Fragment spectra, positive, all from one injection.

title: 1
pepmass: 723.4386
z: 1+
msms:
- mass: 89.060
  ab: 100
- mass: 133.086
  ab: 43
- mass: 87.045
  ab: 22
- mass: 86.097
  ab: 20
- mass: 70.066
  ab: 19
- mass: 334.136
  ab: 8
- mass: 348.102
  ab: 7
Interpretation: Small ions: 133.086 C6H13O3+, 89.060 C4H9O2+, 87.045 C4H7O2+, 86.097 C5H12N+, 70.066 C4H8N+. Possible markers: 133.086 (polyethylene glycol unit), 89.060 (polyethylene glycol unit), 86.097 (leucine or isoleucine immonium). Observed at 3.0 min.

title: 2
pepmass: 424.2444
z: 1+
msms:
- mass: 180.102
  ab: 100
  ann: "C10H14NO2+"
- mass: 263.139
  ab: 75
  ann: "C14H19N2O3+ (loss of C7H15NO3)"
- mass: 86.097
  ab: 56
  ann: "C5H12N+"
- mass: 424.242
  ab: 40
  ann: "precursor"
- mass: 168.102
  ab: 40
  ann: "C9H14NO2+"
- mass: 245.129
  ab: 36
  ann: "C14H17N2O2+ (loss of C7H17NO4)"
- mass: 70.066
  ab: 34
  ann: "C4H8N+"
- mass: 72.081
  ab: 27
  ann: "C4H10N+"
- mass: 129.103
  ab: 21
  ann: "C6H13N2O+"
- mass: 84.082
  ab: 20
  ann: "C5H10N+"
- mass: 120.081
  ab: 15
  ann: "C8H10N+"
- mass: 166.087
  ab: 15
  ann: "C9H12NO2+"
- mass: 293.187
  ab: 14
  ann: "C16H25N2O3+ (loss of C5H9NO3)"
- mass: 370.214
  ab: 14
  ann: "C21H28N3O3+ (loss of 3 H2O)"
Interpretation: Tentative composition C21H34N3O6+. Confidence 0.51. Observed at 2.7 min.

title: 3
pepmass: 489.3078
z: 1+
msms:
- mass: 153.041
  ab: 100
  ann: "C5H5N4O2+"
- mass: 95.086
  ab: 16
  ann: "C7H11+"
- mass: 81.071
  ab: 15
  ann: "C6H9+"
- mass: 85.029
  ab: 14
  ann: "C4H5O2+"
- mass: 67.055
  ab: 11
  ann: "C5H7+"
- mass: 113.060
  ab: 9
  ann: "C6H9O2+"
- mass: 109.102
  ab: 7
  ann: "C8H13+"
- mass: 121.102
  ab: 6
  ann: "C9H13+"
- mass: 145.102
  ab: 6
  ann: "C11H13+"
- mass: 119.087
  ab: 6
  ann: "C9H11+"
- mass: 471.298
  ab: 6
  ann: "C26H39N4O4+ (loss of H2O)"
- mass: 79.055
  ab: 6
  ann: "C6H7+"
- mass: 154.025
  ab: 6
  ann: "C5H4N3O3+"
- mass: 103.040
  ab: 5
  ann: "C4H7O3+"
Interpretation: Tentative composition C26H41N4O5+. Confidence 0.53. Observed at 4.7 min.

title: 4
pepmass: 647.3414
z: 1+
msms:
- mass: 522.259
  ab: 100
  ann: "C27H37N3NaO6+ (loss of C7H11NO)"
- mass: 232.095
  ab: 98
  ann: "C11H15NNaO3+"
- mass: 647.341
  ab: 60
  ann: "precursor"
- mass: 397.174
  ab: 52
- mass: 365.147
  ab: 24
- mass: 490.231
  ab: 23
  ann: "C26H33N3NaO5+ (loss of C8H15NO2)"
- mass: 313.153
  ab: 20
  ann: "C16H22N2NaO3+"
- mass: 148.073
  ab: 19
  ann: "C7H11NNaO+"
- mass: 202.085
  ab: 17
  ann: "C10H13NNaO2+"
- mass: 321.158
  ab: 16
  ann: "C18H22N2NaO2+"
- mass: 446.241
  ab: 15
  ann: "C25H33N3NaO3+"
- mass: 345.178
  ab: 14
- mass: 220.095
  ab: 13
  ann: "C10H15NNaO3+"
- mass: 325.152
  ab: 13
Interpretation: C34H48N4NaO7+; most likely C34H48N4O7 as [M+Na]+. No structure assigned. Confidence 0.80. Observed at 3.4 min.

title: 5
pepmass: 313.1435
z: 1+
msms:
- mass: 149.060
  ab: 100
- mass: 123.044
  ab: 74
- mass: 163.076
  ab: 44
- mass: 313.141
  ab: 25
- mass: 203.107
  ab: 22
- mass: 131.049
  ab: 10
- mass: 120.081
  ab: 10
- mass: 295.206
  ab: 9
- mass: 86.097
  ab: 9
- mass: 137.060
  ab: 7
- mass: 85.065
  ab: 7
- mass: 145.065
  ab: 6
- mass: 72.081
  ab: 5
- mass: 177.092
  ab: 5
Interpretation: Small ions: 123.044 C7H7O2+, 120.081 C8H10N+, 86.097 C5H12N+, 85.065 C5H9O+. Observed at 2.8 min.

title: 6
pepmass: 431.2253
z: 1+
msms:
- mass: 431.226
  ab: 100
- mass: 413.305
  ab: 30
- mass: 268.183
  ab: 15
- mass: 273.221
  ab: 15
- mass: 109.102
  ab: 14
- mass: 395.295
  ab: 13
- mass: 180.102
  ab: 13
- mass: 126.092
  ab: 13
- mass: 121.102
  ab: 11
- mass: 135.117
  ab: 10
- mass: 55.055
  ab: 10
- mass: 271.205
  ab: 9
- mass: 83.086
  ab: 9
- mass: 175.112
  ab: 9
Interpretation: Small ions: 135.117 C10H15+, 126.092 C7H12NO+, 121.102 C9H13+, 109.102 C8H13+, 83.086 C6H11+. Observed at 4.1 min.

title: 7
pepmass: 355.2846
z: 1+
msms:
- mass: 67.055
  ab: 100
  ann: "C5H7+"
- mass: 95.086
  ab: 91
  ann: "C7H11+"
- mass: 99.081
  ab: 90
  ann: "C6H11O+"
- mass: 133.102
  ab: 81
  ann: "C10H13+"
- mass: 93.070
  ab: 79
  ann: "C7H9+"
- mass: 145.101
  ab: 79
  ann: "C11H13+"
- mass: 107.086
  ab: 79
  ann: "C8H11+"
- mass: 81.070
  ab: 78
  ann: "C6H9+"
- mass: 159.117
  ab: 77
  ann: "C12H15+ (loss of C9H24O4)"
- mass: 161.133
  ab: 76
  ann: "C12H17+ (loss of C9H22O4)"
- mass: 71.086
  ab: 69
  ann: "C5H11+"
- mass: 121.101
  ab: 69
  ann: "C9H13+"
- mass: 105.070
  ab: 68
  ann: "C8H9+"
- mass: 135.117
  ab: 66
  ann: "C10H15+"
Interpretation: C21H39O4+; most likely C21H38O4 as [M+H]+. No structure assigned. Confidence 0.82. Observed at 4.3 min.

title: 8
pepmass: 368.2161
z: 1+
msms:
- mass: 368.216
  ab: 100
  ann: "precursor"
- mass: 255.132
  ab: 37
  ann: "C10H20N2NaO4+ (loss of C6H11NO)"
- mass: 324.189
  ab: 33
  ann: "C14H27N3NaO4+ (loss of C2H4O)"
- mass: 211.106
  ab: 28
  ann: "C8H16N2NaO3+ (loss of C8H15NO2)"
- mass: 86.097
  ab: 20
  ann: "C5H12N+"
- mass: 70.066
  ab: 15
  ann: "C4H8N+"
- mass: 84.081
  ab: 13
  ann: "C5H10N+"
- mass: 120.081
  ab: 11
  ann: "C8H10N+"
- mass: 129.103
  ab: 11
  ann: "C6H13N2O+"
- mass: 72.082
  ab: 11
  ann: "C4H10N+"
- mass: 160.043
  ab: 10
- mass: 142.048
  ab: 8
  ann: "C4H9NNaO3+"
- mass: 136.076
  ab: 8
  ann: "C8H10NO+"
- mass: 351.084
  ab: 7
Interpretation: C16H31N3NaO5+; most likely C16H31N3O5 as [M+Na]+. No structure assigned. Confidence 0.87. Observed at 2.5 min.

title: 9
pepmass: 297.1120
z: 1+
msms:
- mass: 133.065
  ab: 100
  ann: "C9H9O+ (loss of C9H8O3)"
- mass: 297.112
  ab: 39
  ann: "precursor"
- mass: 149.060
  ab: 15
  ann: "C9H9O2+ (loss of C9H8O2)"
- mass: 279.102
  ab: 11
  ann: "C18H15O3+ (loss of H2O)"
- mass: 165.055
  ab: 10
  ann: "C9H9O3+ (loss of C9H8O)"
- mass: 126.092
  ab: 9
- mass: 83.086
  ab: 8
  ann: "C6H11+"
- mass: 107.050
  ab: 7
  ann: "C7H7O+ (loss of C11H10O3)"
- mass: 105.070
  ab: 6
  ann: "C8H9+ (loss of C10H8O4)"
- mass: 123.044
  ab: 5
  ann: "C7H7O2+ (loss of C11H10O2)"
Interpretation: The ion is C18H17O4+. Confidence 1.00. Observed at 3.2 min.
Structure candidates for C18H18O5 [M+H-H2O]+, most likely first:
  4-Hydroxyenterolactone, O=C1OCC(Cc2cccc(O)c2)C1Cc1ccc(O)c(O)c1: 0.24
  5-Hydroxyenterolactone, O=C1OCC(Cc2cccc(O)c2)C1Cc1cc(O)cc(O)c1: 0.20
  6-Hydroxyenterolactone, O=C1OCC(Cc2cccc(O)c2)C1Cc1cc(O)ccc1O: 0.09
  2-Hydroxyenterolactone, O=C1OCC(Cc2cccc(O)c2)C1Cc1cccc(O)c1O: 0.04
  not listed: 0.43

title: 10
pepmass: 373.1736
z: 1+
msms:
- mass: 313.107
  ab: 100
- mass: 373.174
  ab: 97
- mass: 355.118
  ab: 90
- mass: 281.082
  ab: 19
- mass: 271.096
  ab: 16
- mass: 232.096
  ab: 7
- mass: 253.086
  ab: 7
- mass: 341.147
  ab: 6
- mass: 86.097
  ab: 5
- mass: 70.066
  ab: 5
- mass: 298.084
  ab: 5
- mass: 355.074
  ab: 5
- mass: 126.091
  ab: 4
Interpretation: The ion is C18H26N2NaO5+. Another ion of the same compound would help confirm this. Observed at 3.2 min.

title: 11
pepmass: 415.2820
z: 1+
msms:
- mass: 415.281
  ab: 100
  ann: "precursor"
- mass: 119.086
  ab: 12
  ann: "C9H11+"
- mass: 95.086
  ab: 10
  ann: "C7H11+"
- mass: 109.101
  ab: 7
  ann: "C8H13+"
- mass: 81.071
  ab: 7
  ann: "C6H9+"
- mass: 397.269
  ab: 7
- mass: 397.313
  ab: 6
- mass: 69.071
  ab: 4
  ann: "C5H9+"
- mass: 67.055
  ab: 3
  ann: "C5H7+"
- mass: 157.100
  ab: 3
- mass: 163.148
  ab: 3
  ann: "C12H19+"
- mass: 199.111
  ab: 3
  ann: "C12H16NaO+"
- mass: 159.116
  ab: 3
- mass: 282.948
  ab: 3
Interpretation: Tentative composition C24H40NaO4+. Confidence 0.87. Observed at 4.6 min.

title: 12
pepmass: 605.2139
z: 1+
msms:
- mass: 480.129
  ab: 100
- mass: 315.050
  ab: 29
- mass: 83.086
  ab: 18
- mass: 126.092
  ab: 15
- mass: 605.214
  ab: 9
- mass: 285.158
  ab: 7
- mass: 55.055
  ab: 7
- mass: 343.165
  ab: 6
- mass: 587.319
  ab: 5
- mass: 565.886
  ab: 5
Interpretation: Small ions: 126.092 C7H12NO+, 83.086 C6H11+. Candidate ion formulas, none certain: C32H33N2O10+, score 0.20. Observed at 4.1 min.

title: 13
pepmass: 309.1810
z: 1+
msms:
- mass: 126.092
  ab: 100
  ann: "C7H12NO+ (loss of C9H13NO3)"
- mass: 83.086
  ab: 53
  ann: "C6H11+"
- mass: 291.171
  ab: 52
  ann: "C16H23N2O3+ (loss of H2O)"
- mass: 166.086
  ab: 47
  ann: "C9H12NO2+ (loss of C7H13NO2)"
- mass: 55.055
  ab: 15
  ann: "C4H7+"
- mass: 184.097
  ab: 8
  ann: "C9H14NO3+ (loss of C7H11NO)"
- mass: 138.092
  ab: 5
  ann: "C8H12NO+ (loss of C8H13NO3)"
- mass: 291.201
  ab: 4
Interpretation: Tentative composition C16H25N2O4+. A better scan would help confirm this. Confidence 0.85. Observed at 3.0 min.

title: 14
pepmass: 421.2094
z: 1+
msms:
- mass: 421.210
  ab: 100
  ann: "precursor"
- mass: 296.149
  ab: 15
  ann: "C16H21N2NaO2+•"
- mass: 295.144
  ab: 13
  ann: "C18H19N2O2+ (loss of C5H11NaO2)"
- mass: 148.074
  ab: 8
  ann: "C7H11NNaO+"
- mass: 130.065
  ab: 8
  ann: "C9H8N+"
- mass: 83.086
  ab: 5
  ann: "C6H11+"
- mass: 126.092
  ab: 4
  ann: "C7H12NO+"
- mass: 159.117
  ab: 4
  ann: "C12H15+"
- mass: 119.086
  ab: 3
  ann: "C9H11+"
- mass: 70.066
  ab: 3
  ann: "C4H8N+"
- mass: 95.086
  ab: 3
  ann: "C7H11+"
- mass: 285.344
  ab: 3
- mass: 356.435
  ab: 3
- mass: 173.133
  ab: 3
  ann: "C13H17+"
Interpretation: C23H30N2NaO4+; most likely C23H30N2O4 as [M+Na]+. No structure assigned. Another ion of the same compound would help confirm this. Confidence 0.79. Observed at 3.8 min.

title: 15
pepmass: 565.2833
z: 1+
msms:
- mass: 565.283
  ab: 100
  ann: "precursor"
- mass: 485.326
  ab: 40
  ann: "C30H45O5+ (loss of SO3)"
- mass: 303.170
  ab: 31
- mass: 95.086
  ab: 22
  ann: "C7H11+"
- mass: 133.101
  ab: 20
  ann: "C10H13+"
- mass: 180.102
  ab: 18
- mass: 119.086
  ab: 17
  ann: "C9H11+"
- mass: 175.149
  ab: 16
  ann: "C13H19+"
- mass: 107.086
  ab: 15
  ann: "C8H11+"
- mass: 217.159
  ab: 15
  ann: "C15H21O+"
- mass: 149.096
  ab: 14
  ann: "C10H13O+"
- mass: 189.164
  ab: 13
  ann: "C14H21+"
- mass: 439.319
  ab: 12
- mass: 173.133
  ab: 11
  ann: "C13H17+"
Interpretation: Tentative composition C30H45O8S+. Confidence 0.53. Observed at 4.2 min.

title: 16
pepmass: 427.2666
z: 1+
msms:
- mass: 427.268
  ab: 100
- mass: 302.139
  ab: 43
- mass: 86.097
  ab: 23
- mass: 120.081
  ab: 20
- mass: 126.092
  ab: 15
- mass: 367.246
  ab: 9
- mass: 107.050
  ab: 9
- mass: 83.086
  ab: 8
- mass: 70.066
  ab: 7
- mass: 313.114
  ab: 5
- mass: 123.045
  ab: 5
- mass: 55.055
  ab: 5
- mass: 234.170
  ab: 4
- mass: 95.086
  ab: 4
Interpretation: Losses from the precursor: C2H4O2 to 367.246. Small ions: 126.092 C7H12NO+, 123.045 C7H7O2+, 120.081 C8H10N+, 107.050 C7H7O+, 95.086 C7H11+, 86.097 C5H12N+, 83.086 C6H11+, 70.066 C4H8N+, 55.055 C4H7+. Possible markers: 120.081 (phenylalanine immonium), 86.097 (leucine or isoleucine immonium), 70.066 (proline immonium). Observed at 3.2 min.

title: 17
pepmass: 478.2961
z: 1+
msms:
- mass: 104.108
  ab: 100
  ann: "C5H14NO+"
- mass: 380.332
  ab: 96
  ann: "C27H42N+ (loss of H2O4S)"
- mass: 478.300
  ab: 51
  ann: "precursor"
- mass: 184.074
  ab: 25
  ann: "C9H12O4+•"
- mass: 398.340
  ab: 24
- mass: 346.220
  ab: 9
  ann: "C21H32NOS+ (loss of C6H12O3)"
- mass: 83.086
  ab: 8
  ann: "C6H11+"
- mass: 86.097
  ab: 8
  ann: "C5H12N+"
- mass: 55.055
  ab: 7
  ann: "C4H7+"
- mass: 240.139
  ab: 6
  ann: "C16H18NO+"
- mass: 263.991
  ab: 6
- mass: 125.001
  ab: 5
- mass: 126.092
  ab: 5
  ann: "C7H12NO+"
- mass: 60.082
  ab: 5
  ann: "C3H10N+"
Interpretation: Tentative composition C27H44NO4S+. Confidence 0.56. Observed at 3.6 min.

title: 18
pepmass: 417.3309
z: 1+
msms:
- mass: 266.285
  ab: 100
  ann: "C18H36N+ (loss of C4H9NO5)"
- mass: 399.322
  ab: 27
  ann: "C22H43N2O4+ (loss of H2O)"
- mass: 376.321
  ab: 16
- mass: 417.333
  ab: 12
  ann: "precursor"
- mass: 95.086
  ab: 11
  ann: "C7H11+"
- mass: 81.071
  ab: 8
  ann: "C6H9+"
- mass: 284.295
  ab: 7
  ann: "C18H38NO+ (loss of C4H7NO4)"
- mass: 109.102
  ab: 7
  ann: "C8H13+"
- mass: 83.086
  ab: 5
  ann: "C6H11+"
- mass: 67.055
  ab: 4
  ann: "C5H7+"
Interpretation: Tentative composition C22H45N2O5+. Confidence 0.61. Observed at 4.3 min.

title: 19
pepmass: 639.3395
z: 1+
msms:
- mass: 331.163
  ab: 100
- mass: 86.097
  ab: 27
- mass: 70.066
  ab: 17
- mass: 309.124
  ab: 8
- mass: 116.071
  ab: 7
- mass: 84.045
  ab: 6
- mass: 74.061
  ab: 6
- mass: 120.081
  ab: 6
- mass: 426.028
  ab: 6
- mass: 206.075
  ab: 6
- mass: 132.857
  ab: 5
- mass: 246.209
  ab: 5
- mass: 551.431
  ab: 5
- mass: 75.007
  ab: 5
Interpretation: Small ions: 120.081 C8H10N+, 116.071 C5H10NO2+, 86.097 C5H12N+, 84.045 C4H6NO+, 74.061 C3H8NO+, 70.066 C4H8N+. Possible markers: 86.097 (leucine or isoleucine immonium), 70.066 (proline immonium). Observed at 3.0 min.

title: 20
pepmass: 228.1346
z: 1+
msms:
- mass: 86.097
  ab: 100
  ann: "C5H12N+ (loss of C5H6N2O3)"
- mass: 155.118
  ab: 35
  ann: "C8H15N2O+ (loss of C2H3NO2)"
- mass: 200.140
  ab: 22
  ann: "C9H18N3O2+ (loss of CO)"
- mass: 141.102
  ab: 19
  ann: "C7H13N2O+ (loss of C3H5NO2)"
- mass: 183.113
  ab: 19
  ann: "C9H15N2O2+ (loss of CH3NO)"
- mass: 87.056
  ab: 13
  ann: "C3H7N2O+ (loss of C7H11NO2)"
- mass: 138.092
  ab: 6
  ann: "C8H12NO+ (loss of C2H6N2O2)"
- mass: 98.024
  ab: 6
  ann: "C4H4NO2+ (loss of C6H14N2O)"
- mass: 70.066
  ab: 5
  ann: "C4H8N+ (loss of C6H10N2O3)"
- mass: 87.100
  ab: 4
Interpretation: Tentative composition C10H18N3O3+. This spectrum alone may not be enough to confirm it. Confidence 0.83. Observed at 2.5 min.

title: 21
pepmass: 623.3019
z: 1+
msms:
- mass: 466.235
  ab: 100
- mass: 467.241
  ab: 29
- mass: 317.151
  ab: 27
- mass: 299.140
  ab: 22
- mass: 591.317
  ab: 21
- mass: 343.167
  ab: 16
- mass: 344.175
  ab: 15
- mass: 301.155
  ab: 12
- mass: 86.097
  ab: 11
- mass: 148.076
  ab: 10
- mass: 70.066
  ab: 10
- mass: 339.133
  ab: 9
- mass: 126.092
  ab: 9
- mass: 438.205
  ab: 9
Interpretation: Small ions: 126.092 C7H12NO+, 86.097 C5H12N+. Observed at 3.3 min.

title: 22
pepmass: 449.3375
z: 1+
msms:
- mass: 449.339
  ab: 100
  ann: "precursor"
- mass: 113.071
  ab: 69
  ann: "C5H9N2O+"
- mass: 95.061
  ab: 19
  ann: "C5H7N2+"
- mass: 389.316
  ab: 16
  ann: "C24H41N2O2+ (loss of C2H4O2)"
- mass: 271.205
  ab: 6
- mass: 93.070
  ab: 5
  ann: "C7H9+"
- mass: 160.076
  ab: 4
  ann: "C10H10NO+"
- mass: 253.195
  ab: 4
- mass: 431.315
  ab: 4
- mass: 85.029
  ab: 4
  ann: "C4H5O2+"
- mass: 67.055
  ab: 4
  ann: "C5H7+"
- mass: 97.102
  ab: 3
  ann: "C7H13+"
- mass: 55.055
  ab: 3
  ann: "C4H7+"
Interpretation: Tentative composition C26H45N2O4+. Confidence 0.73. Observed at 4.5 min.

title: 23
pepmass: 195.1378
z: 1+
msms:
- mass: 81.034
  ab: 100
  ann: "C5H5O+ (loss of C7H14O)"
- mass: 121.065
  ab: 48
  ann: "C8H9O+ (loss of C4H10O)"
- mass: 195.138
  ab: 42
  ann: "precursor"
- mass: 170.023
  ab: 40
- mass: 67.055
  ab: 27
  ann: "C5H7+ (loss of C7H12O2)"
- mass: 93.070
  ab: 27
  ann: "C7H9+ (loss of C5H10O2)"
- mass: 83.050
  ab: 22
  ann: "C5H7O+ (loss of C7H12O)"
- mass: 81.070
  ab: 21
  ann: "C6H9+ (loss of C6H10O2)"
- mass: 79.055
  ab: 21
  ann: "C6H7+ (loss of C6H12O2)"
- mass: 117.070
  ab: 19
  ann: "C9H9+ (loss of C3H10O2)"
- mass: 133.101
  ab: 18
  ann: "C10H13+ (loss of C2H6O2)"
- mass: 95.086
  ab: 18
  ann: "C7H11+ (loss of C5H8O2)"
- mass: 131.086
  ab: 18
  ann: "C10H11+ (loss of C2H8O2)"
- mass: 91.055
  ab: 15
  ann: "C7H7+ (loss of C5H12O2)"
Interpretation: C12H19O2+; most likely C12H18O2 as [M+H]+. No structure assigned. Confidence 0.75. Observed at 3.5 min.

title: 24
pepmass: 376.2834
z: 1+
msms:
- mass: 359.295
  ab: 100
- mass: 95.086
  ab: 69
  ann: "C7H11+"
- mass: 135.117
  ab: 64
  ann: "C10H15+"
- mass: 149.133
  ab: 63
  ann: "C11H17+"
- mass: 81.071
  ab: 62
  ann: "C6H9+"
- mass: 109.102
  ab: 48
  ann: "C8H13+"
- mass: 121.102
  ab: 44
  ann: "C9H13+"
- mass: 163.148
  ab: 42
  ann: "C12H19+"
- mass: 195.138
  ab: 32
  ann: "C12H19O2+ (loss of C11H19NO)"
- mass: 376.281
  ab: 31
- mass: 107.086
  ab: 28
  ann: "C8H11+"
- mass: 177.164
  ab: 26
  ann: "C13H21+ (loss of C10H17NO3)"
- mass: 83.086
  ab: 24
  ann: "C6H11+"
- mass: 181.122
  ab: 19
  ann: "C11H17O2+ (loss of C12H21NO)"
Interpretation: Tentative composition C23H38NO3+. Confidence 0.76. Observed at 4.2 min.

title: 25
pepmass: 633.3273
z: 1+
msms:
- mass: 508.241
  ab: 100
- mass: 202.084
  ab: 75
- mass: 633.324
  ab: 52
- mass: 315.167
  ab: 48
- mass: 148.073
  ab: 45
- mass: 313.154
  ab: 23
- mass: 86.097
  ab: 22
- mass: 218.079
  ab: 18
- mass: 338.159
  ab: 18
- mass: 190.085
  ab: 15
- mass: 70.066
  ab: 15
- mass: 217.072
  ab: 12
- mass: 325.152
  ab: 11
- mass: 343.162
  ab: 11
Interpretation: Small ions: 86.097 C5H12N+, 70.066 C4H8N+. Possible markers: 86.097 (leucine or isoleucine immonium). Observed at 3.2 min.

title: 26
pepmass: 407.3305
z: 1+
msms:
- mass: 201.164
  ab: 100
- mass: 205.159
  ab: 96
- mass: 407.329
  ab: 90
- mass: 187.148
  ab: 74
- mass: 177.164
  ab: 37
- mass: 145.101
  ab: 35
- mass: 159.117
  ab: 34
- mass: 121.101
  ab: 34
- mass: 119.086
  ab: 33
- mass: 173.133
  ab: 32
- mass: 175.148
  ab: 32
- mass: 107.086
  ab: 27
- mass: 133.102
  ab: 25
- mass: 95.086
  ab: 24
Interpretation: Candidate ion formulas, none certain: C29H43O+, score 0.86. Under C29H43O+: assigned ions: 205.159 C14H21O+, 201.164 C15H21+, 187.148 C14H19+, 177.164 C13H21+, 175.148 C13H19+, 173.133 C13H17+, 159.117 C12H15+, 145.101 C11H13+, 133.102 C10H13+, 121.101 C9H13+, 119.086 C9H11+, 107.086 C8H11+, 95.086 C7H11+. Observed at 4.7 min.

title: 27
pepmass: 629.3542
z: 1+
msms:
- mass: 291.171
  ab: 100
  ann: "C16H23N2O3+"
- mass: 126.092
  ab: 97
  ann: "C7H12NO+"
- mass: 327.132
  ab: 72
  ann: "C13H19N4O6+"
- mass: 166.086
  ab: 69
  ann: "C9H12NO2+"
- mass: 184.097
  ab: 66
  ann: "C9H14NO3+"
- mass: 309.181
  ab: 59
  ann: "C16H25N2O4+"
- mass: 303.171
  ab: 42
  ann: "C17H23N2O3+"
- mass: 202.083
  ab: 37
  ann: "C7H12N3O4+"
- mass: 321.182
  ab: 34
  ann: "C17H25N2O4+"
- mass: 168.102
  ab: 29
  ann: "C9H14NO2+"
- mass: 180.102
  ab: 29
  ann: "C10H14NO2+"
- mass: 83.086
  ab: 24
  ann: "C6H11+"
- mass: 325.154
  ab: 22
  ann: "C16H23NO6+•"
- mass: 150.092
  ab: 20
  ann: "C9H12NO+"
Interpretation: Tentative composition C33H49N4O8+. Confidence 0.59. Observed at 3.6 min.

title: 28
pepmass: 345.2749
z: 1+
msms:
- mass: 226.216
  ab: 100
  ann: "C14H28NO+ (loss of C4H9NO3)"
- mass: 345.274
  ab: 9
  ann: "precursor"
- mass: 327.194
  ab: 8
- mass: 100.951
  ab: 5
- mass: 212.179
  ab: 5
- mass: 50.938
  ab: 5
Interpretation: C18H37N2O4+; most likely C18H36N2O4 as [M+H]+. No structure assigned. Likely class: Carboxylic acids and derivatives. Confidence 0.75. Observed at 4.1 min.
Structure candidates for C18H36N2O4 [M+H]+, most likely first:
  CCCCCCCCCCCC(=O)NCCN(CCO)CC(=O)O: 0.39
  not listed: 0.61

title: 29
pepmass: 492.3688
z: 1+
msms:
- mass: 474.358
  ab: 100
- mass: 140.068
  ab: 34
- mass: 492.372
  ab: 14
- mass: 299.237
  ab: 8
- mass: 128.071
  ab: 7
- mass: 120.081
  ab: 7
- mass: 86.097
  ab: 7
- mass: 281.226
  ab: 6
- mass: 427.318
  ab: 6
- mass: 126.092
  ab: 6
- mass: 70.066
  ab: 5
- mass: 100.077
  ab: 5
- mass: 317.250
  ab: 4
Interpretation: Losses from the precursor: H2O to 474.358. Small ions: 128.071 C6H10NO2+, 126.092 C7H12NO+, 120.081 C8H10N+, 86.097 C5H12N+. Observed at 3.3 min.

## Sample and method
Organism or sample type: Homo sapiens
MS platform: Q Exactive
Study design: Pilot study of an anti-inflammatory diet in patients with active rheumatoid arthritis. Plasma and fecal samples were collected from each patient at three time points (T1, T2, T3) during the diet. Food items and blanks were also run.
Sample: clinical group: rheumatoid arthritis; time: visit T1; extract: methanol-water (1:1); treatment: anti-inflammatory diet; method: C18 reverse phase, ESI positive, Q Exactive; material: feces
Dataset: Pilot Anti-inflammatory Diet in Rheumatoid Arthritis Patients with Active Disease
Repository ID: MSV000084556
